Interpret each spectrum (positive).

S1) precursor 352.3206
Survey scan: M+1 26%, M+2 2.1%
strong (>30%): 72.0809 [C4H10N+] 92.0013
medium (5-30%): 67.0544 [C5H7+] 73.0840 79.0546 [C6H7+] 92.0063 174.8201
Result: Ion C22H42NO2+, likely [M+H]+ of C22H41NO2; structure open. (p = 0.78). Eluted at 1897 s. Energy setting: 53.
Structure candidates for C22H41NO2 [M+H]+, most likely first: 2-(dimethylamino)ethyl (9Z,12Z)-octadeca-9,12-dienoate, CCCCCC=CCC=CCCCCCCCC(=O)OCCN(C)C 0.13; CCCCCC=CCC=CCCCCCCCC(=O)OC(C)N(C)C (in silico) 0.06; something else 0.81

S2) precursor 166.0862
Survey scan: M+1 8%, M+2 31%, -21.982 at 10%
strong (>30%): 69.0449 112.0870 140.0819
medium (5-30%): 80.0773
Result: Tentative composition C9H12NO2+. Eluted at 1910 s. Energy setting: 53.

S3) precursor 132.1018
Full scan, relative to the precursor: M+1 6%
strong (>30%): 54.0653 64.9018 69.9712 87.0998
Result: The ion is C6H14NO2+. Much of the strong signal is not assigned to this ion. Eluted at 1913 s. Energy setting: 53.

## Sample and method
Sample origin: Mus musculus
Acquired on: Thermo Q Exactive Orbitrap
Material: duodenum intestinal content
Dose: 3 µg per mouse
Treatment: intracerebroventricular leptin
Time: 4 h after injection
Sample: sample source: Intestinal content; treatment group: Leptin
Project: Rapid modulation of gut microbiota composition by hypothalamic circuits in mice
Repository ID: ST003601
